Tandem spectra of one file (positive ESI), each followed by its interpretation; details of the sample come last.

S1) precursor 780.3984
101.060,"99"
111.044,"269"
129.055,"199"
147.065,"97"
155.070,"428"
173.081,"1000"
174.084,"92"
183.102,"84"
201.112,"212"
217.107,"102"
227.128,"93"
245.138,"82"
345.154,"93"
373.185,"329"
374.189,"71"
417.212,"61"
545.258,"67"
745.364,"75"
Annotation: Ion C36H62NO17+, likely [M+NH4]+ of C36H58O17; structure open. (p = 0.80). Retention 287 s.
Annotated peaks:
- 101.060 = C5H9O2+
- 111.044 = C6H7O2+
- 129.055 = C6H9O3+
- 147.065 = C6H11O4+
- 155.070 = C8H11O3+
- 173.081 = C8H13O4+
- 183.102 = C10H15O3+
- 201.112 = C10H17O4+
- 217.107 = C10H17O5+
- 227.128 = C12H19O4+
- 245.138 = C12H21O5+
- 345.154 = C16H25O8+
- 373.185 = C18H29O8+
- 417.212 = C20H33O9+
- 545.258 = C26H41O12+
- 745.364 = C36H57O16+ (H2O + NH3 lost)

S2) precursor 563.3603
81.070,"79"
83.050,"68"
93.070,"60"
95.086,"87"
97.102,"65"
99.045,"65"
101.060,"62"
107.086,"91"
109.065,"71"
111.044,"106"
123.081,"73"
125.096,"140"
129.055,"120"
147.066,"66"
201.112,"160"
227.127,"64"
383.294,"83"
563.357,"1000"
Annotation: Tentative composition C32H51O8+. This scan alone may not settle the call. (p = 0.78). Retention 275 s.
Annotated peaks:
- 81.070 = C6H9+
- 83.050 = C5H7O+
- 93.070 = C7H9+
- 95.086 = C7H11+
- 97.102 = C7H13+
- 99.045 = C5H7O2+
- 101.060 = C5H9O2+
- 107.086 = C8H11+
- 109.065 = C7H9O+
- 111.044 = C6H7O2+
- 129.055 = C6H9O3+
- 147.066 = C6H11O4+
- 201.112 = C10H17O4+
- 227.127 = C12H19O4+
- 383.294 = C26H39O2+
- 563.357 = C32H51O8+ precursor

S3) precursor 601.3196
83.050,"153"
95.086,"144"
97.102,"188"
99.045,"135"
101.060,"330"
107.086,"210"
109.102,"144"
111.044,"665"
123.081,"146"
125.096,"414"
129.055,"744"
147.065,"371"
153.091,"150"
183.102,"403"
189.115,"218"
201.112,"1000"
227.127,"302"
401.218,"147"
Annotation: Tentative composition C30H49O12+. This scan alone may not settle the call. (p = 0.50). Retention 280 s.
Annotated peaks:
- 83.050 = C5H7O+
- 95.086 = C7H11+
- 97.102 = C7H13+
- 99.045 = C5H7O2+
- 101.060 = C5H9O2+
- 107.086 = C8H11+
- 109.102 = C8H13+
- 111.044 = C6H7O2+
- 129.055 = C6H9O3+
- 147.065 = C6H11O4+
- 153.091 = C9H13O2+
- 183.102 = C10H15O3+
- 201.112 = C10H17O4+
- 227.127 = C12H19O4+
- 401.218 = C20H33O8+

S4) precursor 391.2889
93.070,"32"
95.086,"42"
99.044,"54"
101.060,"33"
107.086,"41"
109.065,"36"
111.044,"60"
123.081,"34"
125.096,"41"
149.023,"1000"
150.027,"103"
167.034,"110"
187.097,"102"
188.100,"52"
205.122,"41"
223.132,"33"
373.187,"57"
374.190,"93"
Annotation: By mass alone: 111.044 C6H7O2+, 99.044 C5H7O2+. Formula: undetermined. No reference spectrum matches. Retention 269 s.

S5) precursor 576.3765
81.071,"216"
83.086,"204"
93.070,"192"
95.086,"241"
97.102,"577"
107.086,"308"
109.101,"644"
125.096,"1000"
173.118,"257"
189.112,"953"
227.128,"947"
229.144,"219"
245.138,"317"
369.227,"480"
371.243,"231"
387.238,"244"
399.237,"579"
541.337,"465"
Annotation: Tentative composition C29H54NO10+. Retention 302 s.
Annotated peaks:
- 81.071 = C6H9+
- 83.086 = C6H11+
- 93.070 = C7H9+
- 95.086 = C7H11+
- 97.102 = C7H13+
- 107.086 = C8H11+
- 109.101 = C8H13+
- 173.118 = C9H17O3+
- 189.112 = C9H17O4+
- 227.128 = C12H19O4+
- 229.144 = C12H21O4+
- 245.138 = C12H21O5+
- 369.227 = C20H33O6+
- 371.243 = C20H35O6+
- 387.238 = C20H35O7+
- 399.237 = C21H35O7+
- 541.337 = C29H49O9+ (H2O + NH3 lost)

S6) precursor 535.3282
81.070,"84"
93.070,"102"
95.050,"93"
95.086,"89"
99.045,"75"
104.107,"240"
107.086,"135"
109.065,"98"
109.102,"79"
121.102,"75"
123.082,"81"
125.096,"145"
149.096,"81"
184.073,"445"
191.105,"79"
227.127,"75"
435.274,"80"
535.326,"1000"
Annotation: By mass alone: 121.102 C9H13+, 109.102 C8H13+, 109.065 C7H9O+, 107.086 C8H11+, 104.107 C5H14NO+, 99.045 C5H7O2+, 95.086 C7H11+, 95.050 C6H7O+, 93.070 C7H9+, 81.070 C6H9+. Ranked ion formulas (unconfirmed): C31H43N4O4+ (91% of fragment height). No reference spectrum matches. Retention 278 s.

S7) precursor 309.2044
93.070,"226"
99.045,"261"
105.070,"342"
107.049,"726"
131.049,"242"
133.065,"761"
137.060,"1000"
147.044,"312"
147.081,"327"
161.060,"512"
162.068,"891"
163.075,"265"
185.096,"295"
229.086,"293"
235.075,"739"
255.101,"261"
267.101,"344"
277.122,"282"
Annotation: Tentative composition C18H29O4+. (p = 0.79). Retention 270 s.
Annotated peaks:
- 93.070 = C7H9+
- 99.045 = C5H7O2+
- 105.070 = C8H9+
- 107.049 = C7H7O+
- 131.049 = C9H7O+
- 133.065 = C9H9O+
- 137.060 = C8H9O2+
- 147.044 = C9H7O2+
- 147.081 = C10H11O+
- 161.060 = C10H9O2+
- 162.068 = C10H10O2+•
- 163.075 = C10H11O2+

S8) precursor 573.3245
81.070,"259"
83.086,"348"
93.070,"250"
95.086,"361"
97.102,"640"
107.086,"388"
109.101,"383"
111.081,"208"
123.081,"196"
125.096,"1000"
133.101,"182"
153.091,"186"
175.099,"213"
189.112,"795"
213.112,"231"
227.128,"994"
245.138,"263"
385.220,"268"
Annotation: By mass alone: 133.101 C10H13+, 111.081 C7H11O+, 109.101 C8H13+, 107.086 C8H11+, 97.102 C7H13+, 95.086 C7H11+, 93.070 C7H9+, 83.086 C6H11+, 81.070 C6H9+. Formula: undetermined. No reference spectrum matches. Retention 302 s.

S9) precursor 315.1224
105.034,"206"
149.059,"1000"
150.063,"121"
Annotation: [M+H]+ of C18H18O5; probably Diethylene glycol dibenzoate, O=C(OCCOCCOC(=O)c1ccccc1)c1ccccc1 or a near isomer. (p = 0.89). Retention 300 s.
Annotated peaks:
- 105.034 = C7H5O+
- 149.059 = C9H9O2+
Structure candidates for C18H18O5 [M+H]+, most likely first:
- Diethylene glycol dibenzoate, O=C(OCCOCCOC(=O)c1ccccc1)c1ccccc1: 0.42
- something else: 0.58

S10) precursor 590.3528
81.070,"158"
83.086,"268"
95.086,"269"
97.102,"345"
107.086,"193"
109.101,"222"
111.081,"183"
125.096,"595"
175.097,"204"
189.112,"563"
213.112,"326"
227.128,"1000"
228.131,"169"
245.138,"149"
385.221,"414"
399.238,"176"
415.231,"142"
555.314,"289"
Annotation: Ion C29H52NO11+, likely [M+NH4]+ of C29H48O11; structure open. This scan alone may not settle the call. (p = 0.74). Retention 301 s.
Annotated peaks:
- 81.070 = C6H9+
- 83.086 = C6H11+
- 95.086 = C7H11+
- 97.102 = C7H13+
- 107.086 = C8H11+
- 109.101 = C8H13+
- 111.081 = C7H11O+
- 175.097 = C8H15O4+
- 189.112 = C9H17O4+
- 213.112 = C11H17O4+
- 227.128 = C12H19O4+
- 245.138 = C12H21O5+
- 385.221 = C20H33O7+
- 399.238 = C21H35O7+
- 415.231 = C21H35O8+
- 555.314 = C29H47O10+ (H2O + NH3 lost)

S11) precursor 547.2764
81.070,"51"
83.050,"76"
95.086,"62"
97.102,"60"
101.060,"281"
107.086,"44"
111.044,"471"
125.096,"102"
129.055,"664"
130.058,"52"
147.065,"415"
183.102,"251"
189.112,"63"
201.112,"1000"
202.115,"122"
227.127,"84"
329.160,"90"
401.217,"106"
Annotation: By mass alone: 111.044 C6H7O2+, 101.060 C5H9O2+, 97.102 C7H13+, 95.086 C7H11+, 83.050 C5H7O+, 81.070 C6H9+. Ranked ion formulas (unconfirmed): C26H43O12+ (93% of fragment height). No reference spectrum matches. Retention 279 s.

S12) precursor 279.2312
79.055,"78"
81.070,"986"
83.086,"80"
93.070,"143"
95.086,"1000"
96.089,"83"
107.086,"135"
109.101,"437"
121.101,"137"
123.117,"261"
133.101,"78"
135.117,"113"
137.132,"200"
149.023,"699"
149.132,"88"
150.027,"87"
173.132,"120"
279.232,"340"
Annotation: Likely the lipid FA 18:3 (C18H30O2, [M+H]+). (p = 0.82). Retention 313 s.
Annotated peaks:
- 79.055 = C6H7+
- 81.070 = C6H9+
- 83.086 = C6H11+
- 93.070 = C7H9+
- 95.086 = C7H11+
- 107.086 = C8H11+
- 109.101 = C8H13+
- 121.101 = C9H13+
- 123.117 = C9H15+
- 133.101 = C10H13+
- 135.117 = C10H15+
- 137.132 = C10H17+
- 149.132 = C11H17+
- 279.232 = C18H31O2+ precursor

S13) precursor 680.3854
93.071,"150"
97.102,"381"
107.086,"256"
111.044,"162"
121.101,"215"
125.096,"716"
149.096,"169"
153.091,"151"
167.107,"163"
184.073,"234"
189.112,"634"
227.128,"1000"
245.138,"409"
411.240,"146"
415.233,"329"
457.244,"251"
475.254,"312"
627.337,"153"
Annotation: Tentative composition C32H58NO14+. Retention 270 s.
Annotated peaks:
- 97.102 = C7H13+
- 107.086 = C8H11+
- 111.044 = C6H7O2+
- 121.101 = C9H13+
- 149.096 = C10H13O+
- 153.091 = C9H13O2+
- 167.107 = C10H15O2+
- 184.073 = C9H12O4+•
- 189.112 = C9H17O4+
- 227.128 = C12H19O4+
- 245.138 = C12H21O5+
- 411.240 = C22H35O7+
- 415.233 = C21H35O8+
- 457.244 = C23H37O9+
- 475.254 = C23H39O10+
- 627.337 = C32H51O12+ (2 H2O + NH3 lost)

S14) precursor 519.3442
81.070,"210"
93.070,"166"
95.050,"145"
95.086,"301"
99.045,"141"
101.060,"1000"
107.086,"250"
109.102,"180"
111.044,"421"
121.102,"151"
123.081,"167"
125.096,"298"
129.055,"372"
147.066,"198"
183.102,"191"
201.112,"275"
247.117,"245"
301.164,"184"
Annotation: Ranked ion formulas (unconfirmed): C27H52O7P+ (95% of fragment height); C29H47N2O6+ (95% of fragment height). The first would be C27H51O7P as [M+H]+. If C27H52O7P+: assigned ions: 201.112 C10H17O4+, 183.102 C10H15O3+, 147.066 C6H11O4+, 129.055 C6H9O3+, 121.102 C9H13+, 111.044 C6H7O2+, 109.102 C8H13+, 107.086 C8H11+, 101.060 C5H9O2+, 99.045 C5H7O2+, 95.086 C7H11+, 95.050 C6H7O+, 93.070 C7H9+, 81.070 C6H9+. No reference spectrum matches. Retention 281 s.

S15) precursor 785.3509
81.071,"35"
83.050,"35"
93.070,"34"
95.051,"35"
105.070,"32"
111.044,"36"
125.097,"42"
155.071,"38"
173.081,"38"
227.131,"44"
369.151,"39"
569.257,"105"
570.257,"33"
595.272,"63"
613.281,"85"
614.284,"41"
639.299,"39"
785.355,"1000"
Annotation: By mass alone: 155.071 C8H11O3+, 111.044 C6H7O2+, 105.070 C8H9+, 93.070 C7H9+, 83.050 C5H7O+, 81.071 C6H9+. Formula: undetermined. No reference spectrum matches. Retention 290 s.

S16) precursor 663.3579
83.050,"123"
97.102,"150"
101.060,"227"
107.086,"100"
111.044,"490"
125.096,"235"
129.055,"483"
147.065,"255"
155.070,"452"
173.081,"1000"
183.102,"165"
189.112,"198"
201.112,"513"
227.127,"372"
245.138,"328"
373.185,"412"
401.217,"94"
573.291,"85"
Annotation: Ion C32H55O14+, likely [M+H]+ of C32H54O14; structure open. (p = 0.84). Retention 276 s.
Annotated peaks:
- 83.050 = C5H7O+
- 97.102 = C7H13+
- 101.060 = C5H9O2+
- 107.086 = C8H11+
- 111.044 = C6H7O2+
- 129.055 = C6H9O3+
- 147.065 = C6H11O4+
- 155.070 = C8H11O3+
- 173.081 = C8H13O4+
- 183.102 = C10H15O3+
- 189.112 = C9H17O4+
- 201.112 = C10H17O4+
- 227.127 = C12H19O4+
- 245.138 = C12H21O5+
- 373.185 = C18H29O8+
- 401.217 = C20H33O8+
- 573.291 = C28H45O12+ (C4H10O2 lost)

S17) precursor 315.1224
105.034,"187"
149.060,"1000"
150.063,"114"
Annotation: [M+H]+ of C18H18O5; probably Diethylene glycol dibenzoate, O=C(OCCOCCOC(=O)c1ccccc1)c1ccccc1 or a near isomer. (p = 0.89). Retention 306 s.
Annotated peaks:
- 105.034 = C7H5O+
- 149.060 = C9H9O2+
Structure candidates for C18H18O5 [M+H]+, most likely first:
- Diethylene glycol dibenzoate, O=C(OCCOCCOC(=O)c1ccccc1)c1ccccc1: 0.42
- something else: 0.58

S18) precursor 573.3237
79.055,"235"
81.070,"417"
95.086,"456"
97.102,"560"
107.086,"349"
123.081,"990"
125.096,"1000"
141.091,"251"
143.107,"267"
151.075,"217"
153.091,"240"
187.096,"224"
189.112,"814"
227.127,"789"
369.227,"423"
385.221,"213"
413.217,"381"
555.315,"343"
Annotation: Tentative composition C25H45N6O9+. This spectrum alone may not be enough to confirm it. (p = 0.51). Retention 282 s.
Annotated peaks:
- 79.055 = C6H7+
- 81.070 = C6H9+
- 95.086 = C7H11+
- 97.102 = C7H13+
- 107.086 = C8H11+
- 141.091 = C8H13O2+
- 143.107 = C8H15O2+
- 151.075 = C9H11O2+
- 153.091 = C9H13O2+
- 187.096 = C9H15O4+
- 189.112 = C9H17O4+
- 227.127 = C12H19O4+
- 369.227 = C20H33O6+
- 555.315 = C25H43N6O8+ (H2O lost)

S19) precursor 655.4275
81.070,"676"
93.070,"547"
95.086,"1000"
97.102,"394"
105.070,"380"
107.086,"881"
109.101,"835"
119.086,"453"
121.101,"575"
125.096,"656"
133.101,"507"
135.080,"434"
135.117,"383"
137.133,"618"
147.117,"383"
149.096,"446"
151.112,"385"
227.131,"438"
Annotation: Ranked ion formulas (unconfirmed): C32H63O13+ (95% of fragment height); C33H59N4O9+ (100% of fragment height). The first would be C32H62O13 as [M+H]+. If C32H63O13+: main product ions: 151.112 C10H15O+, 149.096 C10H13O+, 147.117 C11H15+, 137.133 C10H17+, 135.117 C10H15+, 133.101 C10H13+, 121.101 C9H13+, 119.086 C9H11+, 109.101 C8H13+, 107.086 C8H11+, 105.070 C8H9+, 97.102 C7H13+, 95.086 C7H11+, 93.070 C7H9+, 81.070 C6H9+. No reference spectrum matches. Retention 313 s.

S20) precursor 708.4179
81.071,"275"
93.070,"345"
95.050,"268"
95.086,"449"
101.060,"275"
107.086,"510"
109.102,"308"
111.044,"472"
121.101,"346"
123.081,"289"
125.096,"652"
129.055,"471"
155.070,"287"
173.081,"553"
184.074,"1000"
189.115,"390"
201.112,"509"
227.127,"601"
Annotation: By mass alone: 129.055 C6H9O3+, 121.101 C9H13+, 111.044 C6H7O2+, 109.102 C8H13+, 107.086 C8H11+, 101.060 C5H9O2+, 95.086 C7H11+, 93.070 C7H9+, 81.071 C6H9+. Formula: undetermined. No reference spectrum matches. Retention 282 s.

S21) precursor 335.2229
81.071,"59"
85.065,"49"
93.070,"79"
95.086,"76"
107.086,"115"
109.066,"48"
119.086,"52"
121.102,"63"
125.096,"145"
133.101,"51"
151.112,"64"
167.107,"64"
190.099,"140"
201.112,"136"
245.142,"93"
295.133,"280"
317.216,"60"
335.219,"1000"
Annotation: By mass alone: 133.101 C10H13+, 121.102 C9H13+, 119.086 C9H11+, 107.086 C8H11+, 95.086 C7H11+, 93.070 C7H9+, 85.065 C5H9O+, 81.071 C6H9+. Formula: undetermined. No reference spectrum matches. Retention 269 s.

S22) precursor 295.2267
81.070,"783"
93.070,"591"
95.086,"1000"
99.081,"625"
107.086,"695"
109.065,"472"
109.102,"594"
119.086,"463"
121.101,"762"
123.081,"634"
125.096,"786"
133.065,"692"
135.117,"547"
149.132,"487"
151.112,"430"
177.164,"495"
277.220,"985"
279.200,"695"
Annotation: By mass alone: 149.132 C11H17+, 135.117 C10H15+, 121.101 C9H13+, 119.086 C9H11+, 109.102 C8H13+, 109.065 C7H9O+, 107.086 C8H11+, 99.081 C6H11O+, 95.086 C7H11+, 93.070 C7H9+, 81.070 C6H9+. Formula: undetermined. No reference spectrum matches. Retention 268 s.

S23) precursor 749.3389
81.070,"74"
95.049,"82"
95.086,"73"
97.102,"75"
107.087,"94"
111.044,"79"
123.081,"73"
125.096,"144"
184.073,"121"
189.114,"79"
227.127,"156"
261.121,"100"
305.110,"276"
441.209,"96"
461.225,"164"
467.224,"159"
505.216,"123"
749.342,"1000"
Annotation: By mass alone: 97.102 C7H13+, 95.086 C7H11+, 95.049 C6H7O+, 81.070 C6H9+. Formula: undetermined. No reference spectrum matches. Retention 272 s.

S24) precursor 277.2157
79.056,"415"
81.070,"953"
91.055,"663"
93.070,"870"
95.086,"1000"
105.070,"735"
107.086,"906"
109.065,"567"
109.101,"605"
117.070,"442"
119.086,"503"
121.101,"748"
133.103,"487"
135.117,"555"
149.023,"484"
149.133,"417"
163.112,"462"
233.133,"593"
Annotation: Ranked ion formulas (unconfirmed): C18H29O2+ (78% of fragment height). If C18H29O2+: assigned ions: 163.112 C11H15O+, 149.133 C11H17+, 135.117 C10H15+, 121.101 C9H13+, 119.086 C9H11+, 117.070 C9H9+, 109.101 C8H13+, 109.065 C7H9O+, 107.086 C8H11+, 105.070 C8H9+, 95.086 C7H11+, 93.070 C7H9+, 91.055 C7H7+, 81.070 C6H9+. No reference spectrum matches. Retention 289 s.

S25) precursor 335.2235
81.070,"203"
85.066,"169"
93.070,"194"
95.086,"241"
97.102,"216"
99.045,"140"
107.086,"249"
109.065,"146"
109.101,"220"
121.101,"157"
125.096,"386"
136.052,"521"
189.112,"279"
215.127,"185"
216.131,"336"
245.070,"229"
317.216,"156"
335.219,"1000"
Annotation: By mass alone: 121.101 C9H13+, 109.101 C8H13+, 109.065 C7H9O+, 107.086 C8H11+, 99.045 C5H7O2+, 97.102 C7H13+, 95.086 C7H11+, 93.070 C7H9+, 85.066 C5H9O+, 81.070 C6H9+. Formula: undetermined. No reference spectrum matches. Retention 282 s.

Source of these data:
Listed for the study as a whole: Homo sapiens, environmental samples
Acquired on: Orbitrap (Q-Exactive)
Preparation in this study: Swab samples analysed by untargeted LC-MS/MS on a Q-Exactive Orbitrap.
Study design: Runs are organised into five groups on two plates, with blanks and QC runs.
Sample metadata: material: swab
Repository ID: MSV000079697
